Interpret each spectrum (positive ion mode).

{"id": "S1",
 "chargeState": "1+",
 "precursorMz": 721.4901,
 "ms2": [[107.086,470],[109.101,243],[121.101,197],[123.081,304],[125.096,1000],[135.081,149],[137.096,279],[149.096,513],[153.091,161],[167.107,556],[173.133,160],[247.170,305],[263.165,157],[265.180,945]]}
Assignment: Peaks explained: 265.180 C16H25O3+, 247.170 C16H23O2+, 167.107 C10H15O2+, 149.096 C10H13O+, 125.096 C8H13O+, 107.086 C8H11+. Likely formula C41H68O10 ([M+H]+, ion C41H69O10+). Confidence 0.80. Retention time: 8.3 min.

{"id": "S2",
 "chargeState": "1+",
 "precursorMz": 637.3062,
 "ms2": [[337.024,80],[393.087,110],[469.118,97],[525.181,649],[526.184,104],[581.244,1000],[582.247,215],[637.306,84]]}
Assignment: Assigned ions: 581.244 C29H43O8P2+, 525.181 C25H35O8P2+. Best ion formula, uncertain: C33H51O8P2+. Confidence 0.58. Retention time: 8.3 min.
Chance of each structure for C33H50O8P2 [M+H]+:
CC(C)(C)c1ccc(OP2(=O)OCC3(CO2)COP(=O)(Oc2ccc(C(C)(C)C)cc2C(C)(C)C)OC3)c(C(C)(C)C)c1, p=47%
other, p=53%

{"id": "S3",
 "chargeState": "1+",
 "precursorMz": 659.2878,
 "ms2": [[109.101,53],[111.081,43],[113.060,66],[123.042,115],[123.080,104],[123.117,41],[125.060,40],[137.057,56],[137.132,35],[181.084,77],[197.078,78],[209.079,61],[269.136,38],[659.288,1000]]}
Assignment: Small ions: 137.132 C10H17+, 123.117 C9H15+, 113.060 C6H9O2+, 111.081 C7H11O+, 109.101 C8H13+. Retention time: 8.3 min.

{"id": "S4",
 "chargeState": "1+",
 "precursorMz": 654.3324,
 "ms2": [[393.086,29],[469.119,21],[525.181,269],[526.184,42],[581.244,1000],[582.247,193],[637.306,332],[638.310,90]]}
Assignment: Best ion formula, uncertain: C33H54NO8P2+. The call may need more than this one scan. Confidence 0.64. Retention time: 8.3 min.
Chance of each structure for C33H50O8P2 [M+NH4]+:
CC(C)(C)c1ccc(OP2(=O)OCC3(CO2)COP(=O)(Oc2ccc(C(C)(C)C)cc2C(C)(C)C)OC3)c(C(C)(C)C)c1, p=30%
other, p=70%

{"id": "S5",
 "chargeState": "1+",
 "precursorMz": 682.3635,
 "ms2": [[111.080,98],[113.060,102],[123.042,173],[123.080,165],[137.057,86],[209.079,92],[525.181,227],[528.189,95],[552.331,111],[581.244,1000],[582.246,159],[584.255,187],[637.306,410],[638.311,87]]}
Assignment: Mass differences fit C2H7N to 637.306. Retention time: 8.3 min.

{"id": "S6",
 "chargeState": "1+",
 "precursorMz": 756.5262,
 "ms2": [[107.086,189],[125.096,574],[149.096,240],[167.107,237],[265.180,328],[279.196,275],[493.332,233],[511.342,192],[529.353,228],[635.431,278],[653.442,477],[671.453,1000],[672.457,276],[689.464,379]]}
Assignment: Assigned ions: 671.453 C40H63O8+, 125.096 C8H13O+. Tentatively COC1CC(CCC2CCC(C)C(C(C)C(=O)O)O2)OC2(OC(C)(C3CCC(C)(C4OC(C5OC(O)(CO)C(C)CC5C)CC4C)O3)CC2C)C1C or a related isomer (C41H70O11, [M+NH4]+). Confidence 0.51. Retention time: 8.3 min.

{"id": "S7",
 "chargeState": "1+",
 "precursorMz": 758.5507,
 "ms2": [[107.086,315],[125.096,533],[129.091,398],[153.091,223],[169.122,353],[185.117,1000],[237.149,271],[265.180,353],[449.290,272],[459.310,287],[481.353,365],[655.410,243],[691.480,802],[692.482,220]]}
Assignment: Small ions: 125.096 C8H13O+, 107.086 C8H11+. Retention time: 8.4 min.

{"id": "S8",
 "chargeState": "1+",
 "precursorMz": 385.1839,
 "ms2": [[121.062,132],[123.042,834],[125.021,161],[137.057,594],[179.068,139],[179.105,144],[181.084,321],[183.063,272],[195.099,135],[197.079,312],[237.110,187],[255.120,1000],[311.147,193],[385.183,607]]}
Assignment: Peaks explained: 255.120 C11H20NaO5+, 123.042 C5H8NaO2+. Best ion formula, uncertain: C17H30NaO8+. Confidence 0.60. Retention time: 8.4 min.

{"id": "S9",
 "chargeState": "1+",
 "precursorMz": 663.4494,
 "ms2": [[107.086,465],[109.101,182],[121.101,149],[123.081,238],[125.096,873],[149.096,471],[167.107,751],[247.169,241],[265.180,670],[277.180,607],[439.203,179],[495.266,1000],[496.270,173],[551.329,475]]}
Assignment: Tentatively Tris(2,4-di-tert-butylphenyl)phosphate, CC(C)(C)c1ccc(OP(=O)(Oc2ccc(C(C)(C)C)cc2C(C)(C)C)Oc2ccc(C(C)(C)C)cc2C(C)(C)C)c(C(C)(C)C)c1 or a related isomer (C42H63O4P, [M+H]+). This scan alone may not settle the call. Confidence 0.54. Retention time: 8.4 min.
Chance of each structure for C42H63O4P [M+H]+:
Tris(2,4-di-tert-butylphenyl)phosphate, CC(C)(C)c1ccc(OP(=O)(Oc2ccc(C(C)(C)C)cc2C(C)(C)C)Oc2ccc(C(C)(C)C)cc2C(C)(C)C)c(C(C)(C)C)c1, p=41%
other, p=59%

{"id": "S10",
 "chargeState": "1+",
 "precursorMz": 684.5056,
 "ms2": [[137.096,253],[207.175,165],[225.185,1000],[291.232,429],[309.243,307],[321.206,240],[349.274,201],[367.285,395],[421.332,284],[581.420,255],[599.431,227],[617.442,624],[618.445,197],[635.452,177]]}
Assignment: Ranked ion formulas (unconfirmed): C38H70NO9+ (score 0.62, explains 89%). If C38H70NO9+: assigned ions: 617.442 C37H61O7+, 291.232 C19H31O2+, 225.185 C14H25O2+. Retention time: 8.6 min.

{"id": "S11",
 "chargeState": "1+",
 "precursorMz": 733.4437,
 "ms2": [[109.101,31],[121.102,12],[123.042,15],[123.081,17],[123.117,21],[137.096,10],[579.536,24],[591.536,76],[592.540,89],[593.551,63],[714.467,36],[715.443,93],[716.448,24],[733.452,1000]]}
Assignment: Small ions: 123.117 C9H15+, 123.081 C8H11O+, 121.102 C9H13+, 109.101 C8H13+. Retention time: 8.6 min.

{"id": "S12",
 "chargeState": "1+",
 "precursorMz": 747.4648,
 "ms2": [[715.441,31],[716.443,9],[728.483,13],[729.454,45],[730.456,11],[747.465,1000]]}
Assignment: Assigned ions: 729.454 C40H66NaO10+, 715.441 C39H64NaO10+. Tentatively Nigericin, COC1CC(CC2CCC(C)C(C(C)C(=O)O)O2)OC2(OC(C)(C3CCC(C)(C4OC(C5OC(O)(CO)C(C)CC5C)CC4C)O3)CC2C)C1C or a related isomer (C40H68O11, [M+Na]+). Confidence 0.65. Retention time: 8.6 min.
Chance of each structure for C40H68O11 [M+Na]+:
Nigericin, COC1CC(CC2CCC(C)C(C(C)C(=O)O)O2)OC2(OC(C)(C3CCC(C)(C4OC(C5OC(O)(CO)C(C)CC5C)CC4C)O3)CC2C)C1C, p=26%
Abierixin, COC1CC(CC(O)CCC(C)C=C(C)C(=O)O)OC2(OC(C)(C3CCC(C)(C4OC(C5OC(O)(CO)C(C)CC5C)CC4C)O3)CC2C)C1C, p=8%
other, p=66%

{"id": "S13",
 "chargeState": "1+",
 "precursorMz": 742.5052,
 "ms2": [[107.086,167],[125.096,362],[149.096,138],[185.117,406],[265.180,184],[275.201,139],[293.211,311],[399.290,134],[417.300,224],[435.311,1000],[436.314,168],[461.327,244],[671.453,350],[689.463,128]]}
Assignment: Main product ions: 671.453 C40H63O8+, 435.311 C26H43O5+, 185.117 C10H17O3+, 125.096 C8H13O+. Likely Nigericin, COC1CC(CC2CCC(C)C(C(C)C(=O)O)O2)OC2(OC(C)(C3CCC(C)(C4OC(C5OC(O)(CO)C(C)CC5C)CC4C)O3)CC2C)C1C or a close isomer (C40H68O11, [M+NH4]+). Confidence 0.88. Retention time: 8.6 min.
Chance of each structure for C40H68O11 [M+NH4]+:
Nigericin, COC1CC(CC2CCC(C)C(C(C)C(=O)O)O2)OC2(OC(C)(C3CCC(C)(C4OC(C5OC(O)(CO)C(C)CC5C)CC4C)O3)CC2C)C1C, p=7%
Abierixin, COC1CC(CC(O)CCC(C)C=C(C)C(=O)O)OC2(OC(C)(C3CCC(C)(C4OC(C5OC(O)(CO)C(C)CC5C)CC4C)O3)CC2C)C1C, p=4%
other, p=89%

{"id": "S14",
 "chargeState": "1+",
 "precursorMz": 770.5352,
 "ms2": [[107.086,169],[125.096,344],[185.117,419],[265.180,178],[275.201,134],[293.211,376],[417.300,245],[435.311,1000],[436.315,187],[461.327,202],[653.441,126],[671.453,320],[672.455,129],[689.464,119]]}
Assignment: Small ions: 125.096 C8H13O+, 107.086 C8H11+. Retention time: 8.6 min.

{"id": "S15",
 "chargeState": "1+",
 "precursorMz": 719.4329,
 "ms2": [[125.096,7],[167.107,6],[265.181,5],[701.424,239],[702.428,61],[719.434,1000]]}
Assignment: Best ion formula, uncertain: C38H64NaO11+. Confidence 0.51. Retention time: 8.7 min.

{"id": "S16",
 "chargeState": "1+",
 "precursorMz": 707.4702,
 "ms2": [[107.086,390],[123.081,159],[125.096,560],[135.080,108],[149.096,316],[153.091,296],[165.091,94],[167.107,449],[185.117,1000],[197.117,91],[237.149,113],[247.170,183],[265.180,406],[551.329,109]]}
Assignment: Fragments: 265.180 C16H25O3+, 185.117 C10H17O3+, 167.107 C10H15O2+, 149.096 C10H13O+, 125.096 C8H13O+, 107.086 C8H11+. Likely formula C40H66O10 ([M+H]+, ion C40H67O10+). Confidence 0.74. Retention time: 8.7 min.
Chance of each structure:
Nigericin, COC1CC(CC2CCC(C)C(C(C)C(=O)O)O2)OC2(OC(C)(C3CCC(C)(C4OC(C5OC(O)(CO)C(C)CC5C)CC4C)O3)CC2C)C1C as [M+H-H2O]+, p=11%
COC(=O)C(C)C1OC(CC2CC(O)C(C)C3(O2)OC(C)(C2CCC(C)(C4OC(C5OC(C=O)C(C)CC5C)CC4C)O2)CC3C)CCC1C as [M+H]+ (in silico), p=8%
COC1CC(CC2CCC(C)C(C(C)C(=O)O)O2)OC2(OC(C)(C3CCC(C)(C4OC(C5OC(C=O)C(C)CC5C)CC4C)O3)CC2C)C1C as [M+H]+, p=4%
other, p=77%

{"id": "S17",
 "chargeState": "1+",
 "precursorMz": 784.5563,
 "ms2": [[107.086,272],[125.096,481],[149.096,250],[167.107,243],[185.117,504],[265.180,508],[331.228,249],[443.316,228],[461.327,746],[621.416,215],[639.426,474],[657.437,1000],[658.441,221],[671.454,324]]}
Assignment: Likely formula C43H74O11 ([M+NH4]+, ion C43H78NO11+). This scan alone may not settle the call. Confidence 0.86. Retention time: 8.8 min.

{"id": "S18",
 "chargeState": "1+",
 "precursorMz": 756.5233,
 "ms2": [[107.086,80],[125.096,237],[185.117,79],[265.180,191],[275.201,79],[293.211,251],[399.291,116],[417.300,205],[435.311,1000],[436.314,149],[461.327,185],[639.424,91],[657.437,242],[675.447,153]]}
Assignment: Best ion formula, uncertain: C41H74NO11+. Confidence 0.58. Retention time: 8.9 min.

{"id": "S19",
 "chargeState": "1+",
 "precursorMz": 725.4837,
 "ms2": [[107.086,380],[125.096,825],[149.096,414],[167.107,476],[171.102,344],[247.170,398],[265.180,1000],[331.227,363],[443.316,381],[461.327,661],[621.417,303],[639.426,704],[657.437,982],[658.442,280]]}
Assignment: Fragments: 657.437 C39H61O8+, 639.426 C39H59O7+, 265.180 C16H25O3+, 125.096 C8H13O+. Tentatively Nigericin, COC1CC(CC2CCC(C)C(C(C)C(=O)O)O2)OC2(OC(C)(C3CCC(C)(C4OC(C5OC(O)(CO)C(C)CC5C)CC4C)O3)CC2C)C1C or a related isomer (C40H68O11, [M+H]+). Confidence 0.67. Retention time: 9.0 min.
Chance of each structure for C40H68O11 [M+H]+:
Nigericin, COC1CC(CC2CCC(C)C(C(C)C(=O)O)O2)OC2(OC(C)(C3CCC(C)(C4OC(C5OC(O)(CO)C(C)CC5C)CC4C)O3)CC2C)C1C, p=12%
Abierixin, COC1CC(CC(O)CCC(C)C=C(C)C(=O)O)OC2(OC(C)(C3CCC(C)(C4OC(C5OC(O)(CO)C(C)CC5C)CC4C)O3)CC2C)C1C, p=12%
CC1CC(C)C(O)(CO)OC1C1CC(C)C(C2(C)CCC(C3(C)CC(C)C4(OC(CC5CCC(C)C(C(C)C(=O)O)O5)CC(CO)C4C)O3)O2)O1, p=4%
other, p=72%

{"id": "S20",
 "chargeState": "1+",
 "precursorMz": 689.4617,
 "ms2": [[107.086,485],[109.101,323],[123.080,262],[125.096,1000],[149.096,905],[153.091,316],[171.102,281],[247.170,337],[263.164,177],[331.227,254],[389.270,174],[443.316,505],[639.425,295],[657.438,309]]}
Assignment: Fragment formulas: 443.316 C28H43O4+, 247.170 C16H23O2+, 149.096 C10H13O+, 125.096 C8H13O+, 109.101 C8H13+, 107.086 C8H11+. Best ion formula, uncertain: C40H65O9+. Confidence 0.88. Retention time: 9.0 min.
Chance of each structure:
Nigericin, COC1CC(CC2CCC(C)C(C(C)C(=O)O)O2)OC2(OC(C)(C3CCC(C)(C4OC(C5OC(O)(CO)C(C)CC5C)CC4C)O3)CC2C)C1C as [M+H-2H2O]+, p=20%
COC1CC(CC2CCC(C)C(C(C)C(=O)O)O2)OC2(OC(C)(C3CCC(C)(C4OC(C5OC(C=O)C(C)CC5C)CC4C)O3)CC2C)C1C as [M+H-H2O]+, p=7%
Abierixin, COC1CC(CC(O)CCC(C)C=C(C)C(=O)O)OC2(OC(C)(C3CCC(C)(C4OC(C5OC(O)(CO)C(C)CC5C)CC4C)O3)CC2C)C1C as [M+H-2H2O]+, p=6%
other, p=67%

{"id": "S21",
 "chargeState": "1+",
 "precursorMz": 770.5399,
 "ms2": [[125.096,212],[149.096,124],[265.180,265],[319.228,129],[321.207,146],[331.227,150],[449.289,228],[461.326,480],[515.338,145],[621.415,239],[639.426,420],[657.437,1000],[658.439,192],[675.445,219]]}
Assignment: Fragment formulas: 657.437 C39H61O8+, 639.426 C39H59O7+, 461.326 C28H45O5+, 265.180 C16H25O3+. Likely formula C42H72O11 ([M+NH4]+, ion C42H76NO11+). Confidence 0.76. Retention time: 9.4 min.

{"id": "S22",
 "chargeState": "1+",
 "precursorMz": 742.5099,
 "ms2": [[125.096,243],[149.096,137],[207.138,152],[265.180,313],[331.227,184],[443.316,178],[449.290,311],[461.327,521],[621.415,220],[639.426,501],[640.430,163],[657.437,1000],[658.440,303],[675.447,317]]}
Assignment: Assigned ions: 657.437 C39H61O8+, 461.327 C28H45O5+. Tentatively Nigericin, COC1CC(CC2CCC(C)C(C(C)C(=O)O)O2)OC2(OC(C)(C3CCC(C)(C4OC(C5OC(O)(CO)C(C)CC5C)CC4C)O3)CC2C)C1C (C40H68O11, [M+NH4]+). Confidence 0.54. Retention time: 9.7 min.
Chance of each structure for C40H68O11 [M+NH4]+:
Nigericin, COC1CC(CC2CCC(C)C(C(C)C(=O)O)O2)OC2(OC(C)(C3CCC(C)(C4OC(C5OC(O)(CO)C(C)CC5C)CC4C)O3)CC2C)C1C, p=54%
Abierixin, COC1CC(CC(O)CCC(C)C=C(C)C(=O)O)OC2(OC(C)(C3CCC(C)(C4OC(C5OC(O)(CO)C(C)CC5C)CC4C)O3)CC2C)C1C, p=14%
other, p=32%

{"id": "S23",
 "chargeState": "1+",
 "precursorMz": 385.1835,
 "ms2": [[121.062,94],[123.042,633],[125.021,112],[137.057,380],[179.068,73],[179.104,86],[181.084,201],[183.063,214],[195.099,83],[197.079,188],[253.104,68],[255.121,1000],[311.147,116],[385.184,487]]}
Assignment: Assigned ions: 255.121 C11H20NaO5+, 137.057 C6H10NaO2+, 123.042 C5H8NaO2+. Best ion formula, uncertain: C17H30NaO8+. Confidence 0.60. Retention time: 10.1 min.

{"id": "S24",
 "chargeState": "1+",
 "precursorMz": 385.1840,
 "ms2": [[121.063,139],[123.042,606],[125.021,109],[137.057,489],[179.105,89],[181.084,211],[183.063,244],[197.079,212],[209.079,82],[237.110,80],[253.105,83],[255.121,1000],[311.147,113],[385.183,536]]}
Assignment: Fragment formulas: 255.121 C11H20NaO5+, 183.063 C7H12NaO4+, 137.057 C6H10NaO2+, 123.042 C5H8NaO2+. Best ion formula, uncertain: C17H30NaO8+. Confidence 0.60. Retention time: 10.7 min.

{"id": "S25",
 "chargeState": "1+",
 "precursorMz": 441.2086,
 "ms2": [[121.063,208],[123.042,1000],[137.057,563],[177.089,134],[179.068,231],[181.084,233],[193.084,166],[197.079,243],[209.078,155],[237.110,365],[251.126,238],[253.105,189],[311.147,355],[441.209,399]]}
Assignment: Peaks explained: 311.147 C14H24NaO6+, 237.110 C11H18NaO4+, 137.057 C6H10NaO2+, 123.042 C5H8NaO2+. Likely formula C20H34O9 ([M+Na]+, ion C20H34NaO9+). Confidence 0.86. Retention time: 10.7 min.

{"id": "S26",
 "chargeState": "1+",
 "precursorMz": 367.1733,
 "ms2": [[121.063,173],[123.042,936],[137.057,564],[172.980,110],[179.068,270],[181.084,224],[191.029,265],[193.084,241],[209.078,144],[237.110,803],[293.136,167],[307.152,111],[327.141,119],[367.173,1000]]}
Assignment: Main product ions: 237.110 C11H18NaO4+, 179.068 C8H12NaO3+, 137.057 C6H10NaO2+, 123.042 C5H8NaO2+. Likely formula C17H28O7 ([M+Na]+, ion C17H28NaO7+). Confidence 0.82. Retention time: 10.7 min.

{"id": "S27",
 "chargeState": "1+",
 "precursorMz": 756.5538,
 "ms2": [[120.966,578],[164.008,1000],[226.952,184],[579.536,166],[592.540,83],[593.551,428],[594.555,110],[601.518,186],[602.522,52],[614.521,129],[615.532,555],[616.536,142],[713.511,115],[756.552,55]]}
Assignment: Fragment formulas: 713.511 C38H75NaO8P+, 615.532 C38H72NaO4+, 579.536 C37H71O4+, 164.008 C2H8NNaO4P+. Likely formula C40H80NO8P ([M+Na]+, ion C40H80NNaO8P+). Likely class: Glycerophospholipids. Confidence 0.83. Retention time: 10.7 min.

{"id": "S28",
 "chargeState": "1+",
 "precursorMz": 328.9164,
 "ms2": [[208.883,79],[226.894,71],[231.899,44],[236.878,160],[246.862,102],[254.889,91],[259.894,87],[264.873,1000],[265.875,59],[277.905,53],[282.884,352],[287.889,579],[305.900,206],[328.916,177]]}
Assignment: Likely inorganic or metal-containing ion. Confidence 0.80. Retention time: 11.0 min.

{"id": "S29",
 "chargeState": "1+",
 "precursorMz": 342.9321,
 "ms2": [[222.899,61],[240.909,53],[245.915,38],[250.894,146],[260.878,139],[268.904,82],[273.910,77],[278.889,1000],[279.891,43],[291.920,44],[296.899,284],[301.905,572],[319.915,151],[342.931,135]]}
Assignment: Likely inorganic or metal-containing ion. Confidence 0.80. Retention time: 11.0 min.

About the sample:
Sample origin: Streptomyces sp.
MS platform: Q Exactive
Sample: method: C18 reversed phase, positive mode DDA, Q Exactive; extract: methanol; medium: ISP-2 agar; material: culture extract; time: 14 days
Title: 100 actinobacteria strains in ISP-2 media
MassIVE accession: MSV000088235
